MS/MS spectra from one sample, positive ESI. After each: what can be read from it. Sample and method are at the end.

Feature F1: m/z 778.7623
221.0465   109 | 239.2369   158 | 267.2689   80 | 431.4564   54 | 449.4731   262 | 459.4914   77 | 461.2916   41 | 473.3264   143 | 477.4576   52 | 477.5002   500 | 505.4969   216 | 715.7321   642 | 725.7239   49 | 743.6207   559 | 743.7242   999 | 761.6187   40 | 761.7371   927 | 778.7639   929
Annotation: Precursor loses NH3 to 761.7371, H2O + NH3 to 743.7242. No confident formula. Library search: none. Eluted at 611 s.

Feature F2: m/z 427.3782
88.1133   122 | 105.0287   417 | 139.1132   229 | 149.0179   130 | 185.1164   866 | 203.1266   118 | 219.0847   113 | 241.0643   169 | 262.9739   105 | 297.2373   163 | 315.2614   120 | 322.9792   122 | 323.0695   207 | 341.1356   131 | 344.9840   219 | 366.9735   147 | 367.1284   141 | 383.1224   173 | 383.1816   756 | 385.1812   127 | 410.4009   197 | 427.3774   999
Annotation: C26H51O4+; most likely C26H50O4 as [M+H]+. No structure assigned. Eluted at 703 s.

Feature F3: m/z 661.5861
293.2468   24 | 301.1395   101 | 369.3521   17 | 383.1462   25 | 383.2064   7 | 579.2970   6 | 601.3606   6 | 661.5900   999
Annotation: Tentative composition C44H78NaO2+. Eluted at 669 s.

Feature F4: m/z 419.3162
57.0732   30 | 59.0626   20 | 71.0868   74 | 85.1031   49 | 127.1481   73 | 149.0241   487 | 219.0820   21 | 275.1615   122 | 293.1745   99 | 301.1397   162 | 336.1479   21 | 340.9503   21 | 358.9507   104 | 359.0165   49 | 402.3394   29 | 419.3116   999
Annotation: Small ions: 127.1481 C9H19+, 71.0868 C5H11+. No confident formula. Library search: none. Eluted at 679 s.

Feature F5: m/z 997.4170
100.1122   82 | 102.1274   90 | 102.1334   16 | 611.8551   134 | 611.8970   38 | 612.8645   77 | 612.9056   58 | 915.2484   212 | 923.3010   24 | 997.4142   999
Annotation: Small ions: 102.1274 C6H16N+, 100.1122 C6H14N+. No confident formula. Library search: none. Eluted at 628 s.

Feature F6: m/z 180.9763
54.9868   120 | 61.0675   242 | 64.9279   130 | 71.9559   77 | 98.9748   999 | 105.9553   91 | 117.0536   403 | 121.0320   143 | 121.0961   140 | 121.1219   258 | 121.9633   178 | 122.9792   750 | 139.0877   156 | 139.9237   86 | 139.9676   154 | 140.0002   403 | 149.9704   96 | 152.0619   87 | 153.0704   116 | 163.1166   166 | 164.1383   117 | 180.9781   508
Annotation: Reads as inorganic or metal-containing ion. Eluted at 704 s.

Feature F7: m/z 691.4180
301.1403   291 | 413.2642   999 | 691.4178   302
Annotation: Tentative composition C40H60NaO8+. Eluted at 664 s.

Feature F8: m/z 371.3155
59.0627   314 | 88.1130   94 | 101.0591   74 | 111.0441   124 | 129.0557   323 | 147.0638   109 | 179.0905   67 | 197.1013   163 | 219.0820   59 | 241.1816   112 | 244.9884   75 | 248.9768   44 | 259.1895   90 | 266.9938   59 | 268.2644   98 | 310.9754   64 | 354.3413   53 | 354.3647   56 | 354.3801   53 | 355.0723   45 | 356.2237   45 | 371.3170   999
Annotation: Main product ions: 129.0557 C6H9O3+, 111.0441 C6H7O2+. The ion is C22H43O4+. Eluted at 727 s.

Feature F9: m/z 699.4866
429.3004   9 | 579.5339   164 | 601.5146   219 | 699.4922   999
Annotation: Precursor loses H3PO4 to 601.5146. Main product ions: 601.5146 C37H70NaO4+, 579.5339 C35H72NaO4+, 429.3004 C20H46O7P+. Tentatively the lipid PA 34:0 (C37H73O8P, [M+Na]+). Eluted at 683 s.

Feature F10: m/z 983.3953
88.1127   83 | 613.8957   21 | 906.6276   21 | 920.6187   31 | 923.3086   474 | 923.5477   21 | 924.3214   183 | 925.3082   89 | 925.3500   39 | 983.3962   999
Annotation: Precursor loses C3H9N to 924.3214. Small ions: 88.1127 C5H14N+. No confident formula. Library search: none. Eluted at 628 s.

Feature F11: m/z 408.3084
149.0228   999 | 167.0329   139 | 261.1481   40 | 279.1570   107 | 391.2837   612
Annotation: Precursor loses NH3 to 391.2837. C24H42NO4+; most likely C24H38O4 as [M+NH4]+. No structure assigned. Class: Benzene and substituted derivatives. Eluted at 717 s.
Ranked candidates for C24H38O4 [M+NH4]+: Bis(2-ethylhexyl) terephthalate, CCCCC(CC)COC(=O)c1ccc(C(=O)OCC(CC)CCCC)cc1 (30%) | bis(2-ethylhexyl) benzene-1,3-dicarboxylate, CCCCC(CC)COC(=O)c1cccc(C(=O)OCC(CC)CCCC)c1 (9%) | dioctyl benzene-1,4-dicarboxylate, CCCCCCCCOC(=O)c1ccc(C(=O)OCCCCCCCC)cc1 (6%) | bis(6-methylheptyl) benzene-1,3-dicarboxylate, CC(C)CCCCCOC(=O)c1cccc(C(=O)OCCCCCC(C)C)c1 (4%) | dioctyl benzene-1,3-dicarboxylate, CCCCCCCCOC(=O)c1cccc(C(=O)OCCCCCCCC)c1 (4%) | something else (47%)

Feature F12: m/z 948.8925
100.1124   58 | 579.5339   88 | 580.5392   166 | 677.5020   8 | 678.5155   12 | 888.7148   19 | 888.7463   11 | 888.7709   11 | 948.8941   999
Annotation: Tentative composition C60H118NO6+. Eluted at 653 s.

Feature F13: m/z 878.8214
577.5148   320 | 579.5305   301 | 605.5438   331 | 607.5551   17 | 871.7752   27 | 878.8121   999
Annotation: The ion is C55H108NO6+. This scan alone may not settle the call. Eluted at 650 s.

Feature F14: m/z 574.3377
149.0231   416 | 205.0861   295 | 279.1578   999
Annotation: Tentative formulas, best first: C32H48NO8+, score 0.46. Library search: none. Eluted at 626 s.

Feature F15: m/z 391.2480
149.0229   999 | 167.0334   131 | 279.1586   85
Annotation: Tentative formulas, best first: C23H35O5+, score 0.79. The first would be C23H34O5 as [M+H]+. Under C23H35O5+: assigned ions: 167.0334 C8H7O4+, 149.0229 C8H5O3+. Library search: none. Eluted at 732 s.

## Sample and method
This injection: method: QTOF positive mode; run type: standard; material: lipid standards
Dataset: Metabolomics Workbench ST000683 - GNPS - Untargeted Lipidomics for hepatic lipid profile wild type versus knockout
